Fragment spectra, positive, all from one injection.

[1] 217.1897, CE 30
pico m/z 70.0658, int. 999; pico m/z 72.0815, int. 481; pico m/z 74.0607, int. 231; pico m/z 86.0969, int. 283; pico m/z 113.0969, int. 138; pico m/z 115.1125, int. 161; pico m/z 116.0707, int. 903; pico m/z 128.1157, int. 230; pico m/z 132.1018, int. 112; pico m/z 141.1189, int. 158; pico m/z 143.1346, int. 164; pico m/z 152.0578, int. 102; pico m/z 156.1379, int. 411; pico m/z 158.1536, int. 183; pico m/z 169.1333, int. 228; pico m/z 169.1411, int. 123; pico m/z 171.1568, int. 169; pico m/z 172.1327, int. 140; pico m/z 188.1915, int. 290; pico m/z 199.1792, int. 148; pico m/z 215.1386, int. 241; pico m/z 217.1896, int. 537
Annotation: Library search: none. No formula scored well. Low-mass fragments fit 132.1018 C6H14NO2+, 116.0707 C5H10NO2+, 86.0969 C5H12N+, 74.0607 C3H8NO+. Often a marker: 86.0969 (leucine or isoleucine immonium); isomers are possible. The spectrum may be mixed. Observed at 2.4 min.

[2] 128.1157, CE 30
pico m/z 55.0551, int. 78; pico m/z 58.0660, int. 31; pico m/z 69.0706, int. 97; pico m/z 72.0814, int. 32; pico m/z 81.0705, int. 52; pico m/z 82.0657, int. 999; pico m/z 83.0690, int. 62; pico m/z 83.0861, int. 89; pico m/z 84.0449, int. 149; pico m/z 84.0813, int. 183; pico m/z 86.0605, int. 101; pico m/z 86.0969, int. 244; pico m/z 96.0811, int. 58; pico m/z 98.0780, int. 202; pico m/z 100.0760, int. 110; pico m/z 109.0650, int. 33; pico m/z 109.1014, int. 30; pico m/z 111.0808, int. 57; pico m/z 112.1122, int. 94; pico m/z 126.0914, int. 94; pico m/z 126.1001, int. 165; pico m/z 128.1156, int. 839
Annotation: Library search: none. No formula scored well. The spectrum may be mixed. Observed at 2.4 min.

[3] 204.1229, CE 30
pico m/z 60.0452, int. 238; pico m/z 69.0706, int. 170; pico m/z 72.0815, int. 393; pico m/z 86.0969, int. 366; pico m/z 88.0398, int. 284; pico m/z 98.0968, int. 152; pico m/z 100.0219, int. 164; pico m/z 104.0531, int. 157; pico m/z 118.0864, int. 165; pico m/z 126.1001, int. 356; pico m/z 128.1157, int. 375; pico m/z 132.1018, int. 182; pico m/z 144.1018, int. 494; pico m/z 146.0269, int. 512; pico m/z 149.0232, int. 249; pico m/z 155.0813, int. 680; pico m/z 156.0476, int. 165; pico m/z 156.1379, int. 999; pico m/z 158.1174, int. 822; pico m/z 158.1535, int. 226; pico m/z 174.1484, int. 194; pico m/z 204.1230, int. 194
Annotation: Ion formula C9H18NO4+; adduct and structure open. Observed at 2.4 min.

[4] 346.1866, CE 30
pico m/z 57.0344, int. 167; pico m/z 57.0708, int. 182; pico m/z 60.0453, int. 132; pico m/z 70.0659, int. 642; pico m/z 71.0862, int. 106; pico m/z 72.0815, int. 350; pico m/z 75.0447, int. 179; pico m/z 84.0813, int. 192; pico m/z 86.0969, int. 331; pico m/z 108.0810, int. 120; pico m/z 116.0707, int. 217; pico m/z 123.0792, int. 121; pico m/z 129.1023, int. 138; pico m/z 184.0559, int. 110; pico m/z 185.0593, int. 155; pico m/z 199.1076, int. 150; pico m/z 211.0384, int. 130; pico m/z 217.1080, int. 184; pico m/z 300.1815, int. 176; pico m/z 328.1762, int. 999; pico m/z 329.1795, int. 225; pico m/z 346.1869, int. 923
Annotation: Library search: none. Ranked ion formulas (unconfirmed): C16H28NO7+, score 0.55; C17H24N5O3+, score 0.41. Top candidate: [M+H]+ of C16H27NO7. Assuming C16H28NO7+: main product ions: 328.1762 C16H26NO6+, 300.1815 C15H26NO5+, 217.1080 C10H17O5+, 185.0593 C12H9O2+, 116.0707 C5H10NO2+, 108.0810 C7H10N+, 86.0969 C5H12N+, 84.0813 C5H10N+, 75.0447 C3H7O2+, 72.0815 C4H10N+, 71.0862 C5H11+, 70.0659 C4H8N+, 60.0453 C2H6NO+, 57.0708 C4H9+, 57.0344 C3H5O+. Mass differences fit H2O to 328.1762, CH2O2 to 300.1815. Observed at 2.4 min.

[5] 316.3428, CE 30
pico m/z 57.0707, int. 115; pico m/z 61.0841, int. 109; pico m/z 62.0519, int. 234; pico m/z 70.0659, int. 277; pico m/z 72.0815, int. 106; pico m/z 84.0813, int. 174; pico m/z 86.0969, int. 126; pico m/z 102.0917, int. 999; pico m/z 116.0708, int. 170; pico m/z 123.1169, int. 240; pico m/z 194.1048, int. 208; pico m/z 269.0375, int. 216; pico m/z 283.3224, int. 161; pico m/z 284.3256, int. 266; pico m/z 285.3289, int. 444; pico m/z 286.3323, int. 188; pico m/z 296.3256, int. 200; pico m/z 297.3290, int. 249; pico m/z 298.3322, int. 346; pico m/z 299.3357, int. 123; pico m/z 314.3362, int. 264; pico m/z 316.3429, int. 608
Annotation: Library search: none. No formula scored well. Mass differences fit H2O to 298.3322. Low-mass fragments fit 116.0708 C5H10NO2+, 102.0917 C5H12NO+, 86.0969 C5H12N+, 84.0813 C5H10N+, 72.0815 C4H10N+, 70.0659 C4H8N+. Often a marker: 84.0813 (lysine or pipecolate immonium), 70.0659 (proline immonium); isomers are possible. The spectrum may be mixed. Observed at 2.5 min.

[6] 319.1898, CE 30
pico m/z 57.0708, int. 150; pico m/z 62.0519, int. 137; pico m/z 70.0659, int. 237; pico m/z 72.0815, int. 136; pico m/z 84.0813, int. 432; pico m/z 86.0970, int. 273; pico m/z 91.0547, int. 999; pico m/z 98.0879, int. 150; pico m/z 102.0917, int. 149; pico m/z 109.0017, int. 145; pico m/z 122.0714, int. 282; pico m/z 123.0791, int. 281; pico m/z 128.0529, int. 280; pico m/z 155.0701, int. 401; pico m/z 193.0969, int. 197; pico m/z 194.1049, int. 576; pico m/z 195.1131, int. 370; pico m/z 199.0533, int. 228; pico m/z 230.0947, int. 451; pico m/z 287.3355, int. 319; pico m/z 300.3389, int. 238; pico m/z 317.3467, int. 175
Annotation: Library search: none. No formula scored well. Low-mass fragments fit 155.0701 C8H11O3+, 122.0714 C6H8N3+, 102.0917 C5H12NO+, 91.0547 C7H7+, 86.0970 C5H12N+, 84.0813 C5H10N+, 72.0815 C4H10N+, 70.0659 C4H8N+. Often a marker: 91.0547 (benzyl or tropylium), 86.0970 (leucine or isoleucine immonium), 84.0813 (lysine or pipecolate immonium); isomers are possible. Observed at 2.5 min.

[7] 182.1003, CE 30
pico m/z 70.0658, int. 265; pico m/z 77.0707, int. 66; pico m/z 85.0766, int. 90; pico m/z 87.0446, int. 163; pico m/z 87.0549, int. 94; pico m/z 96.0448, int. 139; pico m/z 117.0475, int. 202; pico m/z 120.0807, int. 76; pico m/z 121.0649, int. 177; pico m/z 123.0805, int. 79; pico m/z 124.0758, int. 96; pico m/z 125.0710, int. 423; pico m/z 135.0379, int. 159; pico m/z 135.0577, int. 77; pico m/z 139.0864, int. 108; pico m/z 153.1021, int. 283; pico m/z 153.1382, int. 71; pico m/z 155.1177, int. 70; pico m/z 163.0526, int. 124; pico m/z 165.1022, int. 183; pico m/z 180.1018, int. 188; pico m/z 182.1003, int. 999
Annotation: Ion formula C9H13N2O2+; adduct and structure open. What was isolated is the M+1 isotope of that ion. Observed at 2.5 min.

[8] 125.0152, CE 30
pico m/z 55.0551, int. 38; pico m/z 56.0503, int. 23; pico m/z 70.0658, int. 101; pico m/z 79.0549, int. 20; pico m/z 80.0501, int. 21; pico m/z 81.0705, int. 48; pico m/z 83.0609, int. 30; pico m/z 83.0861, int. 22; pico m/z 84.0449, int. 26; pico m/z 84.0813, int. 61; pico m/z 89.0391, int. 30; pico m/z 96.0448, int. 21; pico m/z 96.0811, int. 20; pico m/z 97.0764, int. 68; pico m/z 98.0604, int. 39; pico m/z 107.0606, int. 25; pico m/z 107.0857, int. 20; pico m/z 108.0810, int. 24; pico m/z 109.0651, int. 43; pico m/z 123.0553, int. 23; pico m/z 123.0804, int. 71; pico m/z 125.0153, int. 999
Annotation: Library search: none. No formula scored well. Mass differences fit HCl to 89.0391. Low-mass fragments fit 89.0391 C7H5+. Observed at 2.5 min.

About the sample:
Species: Mus musculus gut microbiota
MS platform: Thermo Q Exactive Orbitrap
Sample metadata: dose: 4 g/L; method: HILIC positive mode; time: 24 h; material: culture medium of fecal microbiota; treatment: 13C-inulin; chromatography: HILIC; SeQuant ZIC-HILIC (150 x 2.1mm, 5um)
Data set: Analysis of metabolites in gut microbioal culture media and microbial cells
